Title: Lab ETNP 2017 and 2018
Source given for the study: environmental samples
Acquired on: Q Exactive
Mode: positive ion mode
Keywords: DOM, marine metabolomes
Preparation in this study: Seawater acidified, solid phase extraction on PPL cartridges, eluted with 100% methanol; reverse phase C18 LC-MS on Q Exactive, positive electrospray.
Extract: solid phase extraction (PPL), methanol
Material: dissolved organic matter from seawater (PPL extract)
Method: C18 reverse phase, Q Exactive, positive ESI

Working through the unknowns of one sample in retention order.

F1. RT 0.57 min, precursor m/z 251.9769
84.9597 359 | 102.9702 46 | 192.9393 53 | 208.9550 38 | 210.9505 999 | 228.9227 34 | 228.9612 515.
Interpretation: Likely inorganic or metal-containing ion.

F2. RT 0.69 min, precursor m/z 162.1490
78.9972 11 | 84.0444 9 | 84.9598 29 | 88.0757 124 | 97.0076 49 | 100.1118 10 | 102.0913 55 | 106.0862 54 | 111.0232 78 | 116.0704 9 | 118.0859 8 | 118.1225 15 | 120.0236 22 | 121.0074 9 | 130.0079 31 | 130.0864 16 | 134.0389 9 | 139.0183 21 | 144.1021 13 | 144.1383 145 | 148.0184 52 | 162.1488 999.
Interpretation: Likely formula C8H19NO2 ([M+H]+, ion C8H20NO2+).
Fragment ions: 88.0757 C4H10NO+ loss of C4H10O; 100.1118 C6H14N+ loss of C2H6O2; 102.0913 C5H12NO+ loss of C3H8O; 106.0862 C4H12NO2+ loss of C4H8; 118.0859 C5H12NO2+ loss of C3H8; 118.1225 C6H16NO+ loss of C2H4O; 144.1383 C8H18NO+ loss of H2O; 162.1488 precursor
Chance of each structure: 2-[butyl(2-hydroxyethyl)amino]ethanol, CCCCN(CCO)CCO as [M+H]+, p=0.43; octanoate, CCCCCCCC(=O)O as [M+NH4]+, p=0.04; something else, p=0.53

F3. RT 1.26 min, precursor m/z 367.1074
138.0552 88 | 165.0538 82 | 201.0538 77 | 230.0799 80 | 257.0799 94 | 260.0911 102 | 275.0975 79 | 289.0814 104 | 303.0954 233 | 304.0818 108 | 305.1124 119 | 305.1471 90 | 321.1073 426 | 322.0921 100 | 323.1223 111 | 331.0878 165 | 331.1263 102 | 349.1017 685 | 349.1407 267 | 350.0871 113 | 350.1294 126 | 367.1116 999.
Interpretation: Fragments with one fitting formula: 138.0552 C7H8NO2+.

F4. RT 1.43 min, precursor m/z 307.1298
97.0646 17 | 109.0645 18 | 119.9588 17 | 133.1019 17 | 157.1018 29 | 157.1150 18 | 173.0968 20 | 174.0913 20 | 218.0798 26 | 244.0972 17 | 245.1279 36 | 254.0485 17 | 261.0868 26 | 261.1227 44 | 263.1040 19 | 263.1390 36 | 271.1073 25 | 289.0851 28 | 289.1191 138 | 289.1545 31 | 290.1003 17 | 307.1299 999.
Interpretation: Tentative composition C15H19N2O5+. This scan alone may not settle the call.
Fragment ions: 97.0646 C6H9O+; 109.0645 C7H9O+ loss of C8H10N2O4; 133.1019 C10H13+ loss of C5H6N2O5; 157.1018 C12H13+ loss of C3H6N2O5; 173.0968 C12H13O+ loss of C3H6N2O4; 174.0913 C11H12NO+ loss of C4H7NO4; 244.0972 C14H14NO3+ loss of CH5NO2; 245.1279 C14H17N2O2+ loss of CH2O3; 261.0868 C13H13N2O4+ loss of C2H6O; 261.1227 C14H17N2O3+ loss of CH2O2; 263.1390 C14H19N2O3+ loss of CO2; 271.1073 C15H15N2O3+ loss of 2 H2O; 289.1191 C15H17N2O4+ loss of H2O; 307.1299 precursor

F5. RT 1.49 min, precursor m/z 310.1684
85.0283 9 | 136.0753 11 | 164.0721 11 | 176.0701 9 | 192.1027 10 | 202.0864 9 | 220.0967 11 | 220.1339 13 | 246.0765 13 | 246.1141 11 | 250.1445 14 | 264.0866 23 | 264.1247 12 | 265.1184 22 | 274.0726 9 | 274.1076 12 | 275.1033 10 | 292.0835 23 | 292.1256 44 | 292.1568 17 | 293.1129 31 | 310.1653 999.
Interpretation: Mass differences fit H2O to 292.1568. Fragments with one fitting formula: 85.0283 C4H5O2+.

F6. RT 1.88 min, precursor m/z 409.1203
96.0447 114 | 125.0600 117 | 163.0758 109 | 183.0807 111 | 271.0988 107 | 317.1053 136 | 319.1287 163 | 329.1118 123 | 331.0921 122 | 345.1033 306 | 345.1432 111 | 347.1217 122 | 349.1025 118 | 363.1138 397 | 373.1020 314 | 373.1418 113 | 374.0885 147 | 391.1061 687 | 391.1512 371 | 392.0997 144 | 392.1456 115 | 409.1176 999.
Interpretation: Mass differences fit CH2O2 to 363.1138, CH2O2 + H2O to 345.1033. Fragments with one fitting formula: 125.0600 C7H9O2+, 96.0447 C5H6NO+.

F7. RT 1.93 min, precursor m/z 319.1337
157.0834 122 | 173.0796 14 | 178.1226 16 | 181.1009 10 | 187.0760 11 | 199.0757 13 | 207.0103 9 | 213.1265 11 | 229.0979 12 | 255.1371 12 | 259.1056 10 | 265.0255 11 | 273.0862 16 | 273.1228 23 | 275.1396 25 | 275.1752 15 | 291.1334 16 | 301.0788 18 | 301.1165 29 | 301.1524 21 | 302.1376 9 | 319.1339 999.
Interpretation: No annotation.

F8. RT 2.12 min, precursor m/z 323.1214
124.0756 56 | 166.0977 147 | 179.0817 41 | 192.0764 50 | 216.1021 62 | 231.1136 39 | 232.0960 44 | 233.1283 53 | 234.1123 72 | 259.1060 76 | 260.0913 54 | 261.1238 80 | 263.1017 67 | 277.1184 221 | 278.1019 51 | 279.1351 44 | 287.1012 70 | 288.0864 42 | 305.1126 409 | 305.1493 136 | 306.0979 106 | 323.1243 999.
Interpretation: Mass differences fit 2 H2O to 287.1012, CH2O2 + H2O to 259.1060. Fragments with one fitting formula: 166.0977 C8H12N3O+, 124.0756 C7H10NO+.

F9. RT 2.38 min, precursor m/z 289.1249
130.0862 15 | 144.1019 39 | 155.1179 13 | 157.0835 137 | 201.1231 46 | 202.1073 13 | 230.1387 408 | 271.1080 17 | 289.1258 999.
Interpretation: Mass differences fit C5H8O4 to 157.0835.

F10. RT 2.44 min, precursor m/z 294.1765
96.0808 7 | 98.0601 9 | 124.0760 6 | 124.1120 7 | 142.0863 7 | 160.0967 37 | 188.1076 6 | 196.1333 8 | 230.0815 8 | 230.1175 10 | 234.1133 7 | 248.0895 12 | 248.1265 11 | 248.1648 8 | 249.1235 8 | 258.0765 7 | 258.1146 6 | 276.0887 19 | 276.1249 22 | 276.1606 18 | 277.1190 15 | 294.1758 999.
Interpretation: Unassigned.

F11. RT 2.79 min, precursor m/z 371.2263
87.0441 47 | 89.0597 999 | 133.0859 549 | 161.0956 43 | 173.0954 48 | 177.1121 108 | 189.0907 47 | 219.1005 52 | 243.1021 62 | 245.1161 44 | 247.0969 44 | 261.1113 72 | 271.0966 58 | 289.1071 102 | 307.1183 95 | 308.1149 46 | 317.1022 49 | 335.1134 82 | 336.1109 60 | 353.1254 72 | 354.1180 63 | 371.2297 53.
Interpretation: Tentatively Octaethylene glycol, OCCOCCOCCOCCOCCOCCOCCOCCO (C16H34O9, [M+H]+).
Fragment ions: 87.0441 C4H7O2+; 89.0597 C4H9O2+; 133.0859 C6H13O3+; 161.0956 C11H13O+; 173.0954 C12H13O+ loss of C4H22O8; 177.1121 C8H17O4+ loss of C8H18O5; 189.0907 C12H13O2+ loss of C4H22O7; 371.2297 precursor
Chance of each structure for C16H34O9 [M+H]+: Octaethylene glycol, OCCOCCOCCOCCOCCOCCOCCOCCO, p=0.63; something else, p=0.37

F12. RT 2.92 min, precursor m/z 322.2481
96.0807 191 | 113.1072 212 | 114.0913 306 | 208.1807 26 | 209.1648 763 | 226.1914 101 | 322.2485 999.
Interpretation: Tentative composition C18H32N3O2+.
Fragment ions: 96.0807 C6H10N+; 113.1072 C6H13N2+; 114.0913 C6H12NO+; 209.1648 C12H21N2O+ loss of C6H11NO; 226.1914 C12H24N3O+ loss of C6H8O; 322.2485 precursor

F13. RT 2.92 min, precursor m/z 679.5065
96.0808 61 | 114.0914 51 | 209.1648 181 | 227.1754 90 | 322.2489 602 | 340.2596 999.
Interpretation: Possibly a dimer of the ion at 340.2596. Fragments with one fitting formula: 114.0914 C6H12NO+, 96.0808 C6H10N+.

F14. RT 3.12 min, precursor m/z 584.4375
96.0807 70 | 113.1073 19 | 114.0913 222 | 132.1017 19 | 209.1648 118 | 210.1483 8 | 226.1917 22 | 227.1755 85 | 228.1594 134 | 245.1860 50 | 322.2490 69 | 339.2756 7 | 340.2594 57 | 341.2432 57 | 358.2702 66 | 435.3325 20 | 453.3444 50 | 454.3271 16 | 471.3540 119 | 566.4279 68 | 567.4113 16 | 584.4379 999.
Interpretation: [M+H]+ of C30H57N5O6, probably NCCCCCC(=O)NCCCCCC(=O)NCCCCCC(=O)NCCCCCC(=O)NCCCCCC(=O)O.
Fragment ions: 96.0807 C6H10N+; 113.1073 C6H13N2+; 114.0913 C6H12NO+ from *C(=O)CCCCCN; 132.1017 C6H14NO2+ from *NCCCCCC(=O)O; 209.1648 C12H21N2O+; 226.1917 C12H24N3O+; 227.1755 C12H23N2O2+ from *C(=O)CCCCCNC(=O)CCCCCN; 228.1594 C12H22NO3+ from *CCCCCC(=O)NCCCCCC(=O)O; 245.1860 C12H25N2O3+ from *NCCCCCC(=O)NCCCCCC(=O)O; 322.2490 C18H32N3O2+; 340.2594 C18H34N3O3+ from *C(=O)CCCCCNC(=O)CCCCCNC(=O)CCCCCN; 341.2432 C18H33N2O4+ from *CCCCCC(=O)NCCCCCC(=O)NCCCCCC(=O)O; 358.2702 C18H36N3O4+ from *NCCCCCC(=O)NCCCCCC(=O)NCCCCCC(=O)O; 435.3325 C24H43N4O3+ loss of C6H15NO3; 453.3444 C24H45N4O4+ from *C(=O)CCCCCNC(=O)CCCCCNC(=O)CCCCCNC(=O)CCCCCN; 454.3271 C24H44N3O5+ from *CCCCCC(=O)NCCCCCC(=O)NCCCCCC(=O)NCCCCCC(=O)O; 471.3540 C24H47N4O5+ from *NCCCCCC(=O)NCCCCCC(=O)NCCCCCC(=O)NCCCCCC(=O)O; 566.4279 C30H56N5O5+ loss of H2O; 567.4113 C30H55N4O6+ loss of NH3; 584.4379 precursor
Chance of each structure for C30H57N5O6 [M+H]+: NCCCCCC(=O)NCCCCCC(=O)NCCCCCC(=O)NCCCCCC(=O)NCCCCCC(=O)O, p=0.80; something else, p=0.20

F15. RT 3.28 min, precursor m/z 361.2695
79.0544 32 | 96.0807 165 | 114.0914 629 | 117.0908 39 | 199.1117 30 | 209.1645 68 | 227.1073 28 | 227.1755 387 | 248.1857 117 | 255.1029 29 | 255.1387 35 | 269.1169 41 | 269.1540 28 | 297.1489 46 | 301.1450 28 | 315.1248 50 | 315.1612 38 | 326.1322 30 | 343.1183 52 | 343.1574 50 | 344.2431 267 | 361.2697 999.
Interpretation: Mass differences fit NH3 to 344.2431. Tentative formulas, best first: C18H37N2O5+, score 0.91. If right, neutral C18H36N2O5, [M+H]+. Under C18H37N2O5+: fragments: 344.2431 C18H34NO5+, 248.1857 C12H26NO4+, 227.1755 C12H23N2O2+, 117.0908 C6H13O2+, 114.0914 C6H12NO+, 96.0807 C6H10N+, 79.0544 C6H7+.

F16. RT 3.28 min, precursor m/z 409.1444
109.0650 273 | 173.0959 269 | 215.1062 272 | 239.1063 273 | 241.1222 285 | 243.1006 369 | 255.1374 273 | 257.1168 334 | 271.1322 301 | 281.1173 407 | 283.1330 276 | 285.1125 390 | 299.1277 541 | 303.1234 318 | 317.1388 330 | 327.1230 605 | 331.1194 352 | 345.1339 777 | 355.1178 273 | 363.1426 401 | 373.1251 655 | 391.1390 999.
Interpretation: Fragments with one fitting formula: 109.0650 C7H9O+.

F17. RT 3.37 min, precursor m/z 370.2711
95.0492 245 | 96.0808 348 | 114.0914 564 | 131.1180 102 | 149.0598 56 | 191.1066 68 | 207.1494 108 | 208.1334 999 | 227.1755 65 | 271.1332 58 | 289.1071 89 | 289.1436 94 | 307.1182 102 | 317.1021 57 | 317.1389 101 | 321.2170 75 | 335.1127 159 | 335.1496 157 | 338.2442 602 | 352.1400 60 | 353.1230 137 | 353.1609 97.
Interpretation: Likely formula C19H35N3O4 ([M+H]+, ion C19H36N3O4+).
Fragment ions: 95.0492 C6H7O+; 96.0808 C6H10N+; 114.0914 C6H12NO+; 131.1180 C6H15N2O+; 149.0598 C9H9O2+; 191.1066 C12H15O2+ loss of C7H21N3O2; 207.1494 C12H19N2O+ loss of C7H17NO3; 208.1334 C12H18NO2+ loss of C7H18N2O2; 227.1755 C12H23N2O2+ loss of C7H13NO2; 321.2170 C18H29N2O3+ loss of CH7NO; 338.2442 C18H32N3O3+ loss of CH4O

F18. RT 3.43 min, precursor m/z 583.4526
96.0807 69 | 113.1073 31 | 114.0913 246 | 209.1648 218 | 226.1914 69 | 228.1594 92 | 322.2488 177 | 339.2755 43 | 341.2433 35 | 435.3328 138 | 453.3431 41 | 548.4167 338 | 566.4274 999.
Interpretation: Likely formula C30H55N5O5 ([M+NH4]+, ion C30H59N6O5+).
Fragment ions: 96.0807 C6H10N+; 114.0913 C6H12NO+; 209.1648 C12H21N2O+; 226.1914 C12H24N3O+; 228.1594 C12H22NO3+; 322.2488 C18H32N3O2+; 339.2755 C18H35N4O2+; 435.3328 C24H43N4O3+ loss of C6H16N2O2; 453.3431 C24H45N4O4+ loss of C6H14N2O; 548.4167 C30H54N5O4+ loss of H2O + NH3; 566.4274 C30H56N5O5+ loss of NH3
Chance of each structure for C30H55N5O5 [M+NH4]+: O=C1CCCCCNC(=O)CCCCCNC(=O)CCCCCNC(=O)CCCCCNC(=O)CCCCCN1, p=0.49; something else, p=0.51

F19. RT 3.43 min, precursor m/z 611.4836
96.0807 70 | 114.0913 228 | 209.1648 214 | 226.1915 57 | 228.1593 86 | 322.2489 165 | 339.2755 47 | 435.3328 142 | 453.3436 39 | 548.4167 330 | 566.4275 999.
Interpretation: Mass differences fit C2H7N to 566.4275. Fragments with one fitting formula: 114.0913 C6H12NO+, 96.0807 C6H10N+.

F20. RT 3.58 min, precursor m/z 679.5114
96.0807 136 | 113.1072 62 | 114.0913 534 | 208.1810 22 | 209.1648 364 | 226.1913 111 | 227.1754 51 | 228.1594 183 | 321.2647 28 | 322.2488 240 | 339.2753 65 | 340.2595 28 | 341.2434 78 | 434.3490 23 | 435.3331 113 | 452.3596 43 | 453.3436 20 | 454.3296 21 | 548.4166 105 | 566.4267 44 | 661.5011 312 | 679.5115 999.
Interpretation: Tentative composition C36H67N6O6+. This scan alone may not settle the call.
Fragment ions: 96.0807 C6H10N+; 113.1072 C6H13N2+; 114.0913 C6H12NO+; 208.1810 C12H22N3+; 209.1648 C12H21N2O+; 226.1913 C12H24N3O+; 227.1754 C12H23N2O2+; 228.1594 C12H22NO3+; 322.2488 C18H32N3O2+; 339.2753 C18H35N4O2+; 340.2595 C18H34N3O3+; 435.3331 C24H43N4O3+; 452.3596 C24H46N5O3+; 548.4166 C30H54N5O4+ loss of C6H13NO2; 566.4267 C30H56N5O5+ loss of C6H11NO; 661.5011 C36H65N6O5+ loss of H2O; 679.5115 precursor

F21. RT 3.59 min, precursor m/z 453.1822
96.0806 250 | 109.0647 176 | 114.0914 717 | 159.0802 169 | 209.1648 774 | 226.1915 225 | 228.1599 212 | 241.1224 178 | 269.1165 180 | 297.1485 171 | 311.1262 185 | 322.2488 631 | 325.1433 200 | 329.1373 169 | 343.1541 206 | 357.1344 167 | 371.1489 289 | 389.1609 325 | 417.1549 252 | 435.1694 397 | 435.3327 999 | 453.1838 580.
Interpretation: Fragments with one fitting formula: 114.0914 C6H12NO+, 109.0647 C7H9O+, 96.0806 C6H10N+.

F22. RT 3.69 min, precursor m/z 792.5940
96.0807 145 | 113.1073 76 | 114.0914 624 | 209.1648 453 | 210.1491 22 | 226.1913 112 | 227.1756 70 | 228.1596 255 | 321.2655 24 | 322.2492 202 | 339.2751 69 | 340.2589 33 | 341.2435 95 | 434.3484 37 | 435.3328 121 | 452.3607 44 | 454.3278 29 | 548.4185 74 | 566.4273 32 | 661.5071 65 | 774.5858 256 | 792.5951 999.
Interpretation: Mass differences fit H2O to 774.5858. Fragments with one fitting formula: 114.0914 C6H12NO+, 113.1073 C6H13N2+, 96.0807 C6H10N+.
